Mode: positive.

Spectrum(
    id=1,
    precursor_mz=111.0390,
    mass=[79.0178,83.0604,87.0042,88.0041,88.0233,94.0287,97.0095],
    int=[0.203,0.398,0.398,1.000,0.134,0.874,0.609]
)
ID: No confident match or formula. Eluted at 244 s.

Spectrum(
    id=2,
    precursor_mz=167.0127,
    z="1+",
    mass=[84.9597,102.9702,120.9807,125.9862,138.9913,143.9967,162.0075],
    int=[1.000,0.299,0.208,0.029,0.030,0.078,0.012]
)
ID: Reads as inorganic or metal-containing ion. Eluted at 229 s.

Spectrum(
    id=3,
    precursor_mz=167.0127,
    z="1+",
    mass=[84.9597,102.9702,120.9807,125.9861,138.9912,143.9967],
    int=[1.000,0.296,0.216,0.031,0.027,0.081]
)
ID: Reads as inorganic or metal-containing ion. Eluted at 241 s.

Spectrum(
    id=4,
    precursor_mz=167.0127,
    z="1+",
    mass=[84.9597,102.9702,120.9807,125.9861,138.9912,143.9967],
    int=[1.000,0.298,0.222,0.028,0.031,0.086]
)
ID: Reads as inorganic or metal-containing ion. Eluted at 246 s.

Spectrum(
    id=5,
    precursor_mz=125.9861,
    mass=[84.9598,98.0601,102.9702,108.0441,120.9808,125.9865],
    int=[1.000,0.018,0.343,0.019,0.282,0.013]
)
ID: Reads as calcium adduct ion (CaC3H4NO2+). Eluted at 241 s.

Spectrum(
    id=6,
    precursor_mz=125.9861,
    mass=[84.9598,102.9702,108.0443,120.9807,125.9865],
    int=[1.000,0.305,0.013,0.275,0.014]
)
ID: Reads as calcium adduct ion (CaC3H4NO2+). Eluted at 247 s.

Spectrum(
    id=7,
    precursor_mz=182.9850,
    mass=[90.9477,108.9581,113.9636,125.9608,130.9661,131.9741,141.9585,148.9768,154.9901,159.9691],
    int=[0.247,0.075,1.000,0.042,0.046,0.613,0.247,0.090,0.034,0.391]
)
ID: Reads as inorganic or metal-containing ion. Eluted at 229 s.

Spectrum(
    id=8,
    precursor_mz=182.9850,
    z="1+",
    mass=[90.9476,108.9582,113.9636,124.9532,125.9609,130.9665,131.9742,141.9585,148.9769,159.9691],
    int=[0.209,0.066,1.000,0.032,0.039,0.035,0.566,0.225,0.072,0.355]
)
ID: Reads as inorganic or metal-containing ion. Eluted at 253 s.

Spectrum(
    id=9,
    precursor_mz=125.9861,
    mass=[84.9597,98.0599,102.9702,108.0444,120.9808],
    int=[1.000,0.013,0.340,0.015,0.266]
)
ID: Reads as calcium adduct ion (CaC3H4NO2+). Eluted at 229 s.

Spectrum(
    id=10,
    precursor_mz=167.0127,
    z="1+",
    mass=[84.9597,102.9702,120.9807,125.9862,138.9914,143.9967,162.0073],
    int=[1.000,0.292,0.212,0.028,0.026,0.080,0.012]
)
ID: Reads as inorganic or metal-containing ion. Eluted at 252 s.

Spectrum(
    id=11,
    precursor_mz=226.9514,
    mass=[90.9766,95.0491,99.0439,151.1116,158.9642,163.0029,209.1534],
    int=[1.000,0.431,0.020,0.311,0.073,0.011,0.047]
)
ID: Reads as salt cluster ion (C3H3O6Na4+). Eluted at 227 s.

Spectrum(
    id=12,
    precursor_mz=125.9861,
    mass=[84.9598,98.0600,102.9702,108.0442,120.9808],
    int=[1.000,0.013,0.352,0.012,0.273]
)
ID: Reads as calcium adduct ion (CaC3H4NO2+). Eluted at 235 s.

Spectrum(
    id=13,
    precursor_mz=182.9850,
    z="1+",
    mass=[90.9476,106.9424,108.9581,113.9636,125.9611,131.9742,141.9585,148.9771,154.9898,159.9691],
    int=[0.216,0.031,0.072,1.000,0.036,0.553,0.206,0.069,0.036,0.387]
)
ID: Reads as iron adduct ion (FeC5H7N2O2+). Eluted at 241 s.

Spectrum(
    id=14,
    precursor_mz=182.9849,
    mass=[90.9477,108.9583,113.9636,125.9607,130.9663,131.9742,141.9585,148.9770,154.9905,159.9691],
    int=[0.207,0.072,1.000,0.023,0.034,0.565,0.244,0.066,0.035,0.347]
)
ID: Reads as inorganic or metal-containing ion. Eluted at 235 s.

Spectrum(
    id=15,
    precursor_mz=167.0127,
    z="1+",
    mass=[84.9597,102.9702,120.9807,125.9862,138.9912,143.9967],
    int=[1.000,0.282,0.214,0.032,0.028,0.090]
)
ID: Reads as inorganic or metal-containing ion. Eluted at 235 s.

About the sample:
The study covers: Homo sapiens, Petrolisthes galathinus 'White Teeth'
Instrument: Q Exactive
Extract: methanol-water (1:1)
Method: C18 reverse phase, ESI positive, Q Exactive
Dataset: phase2 1000 teeth
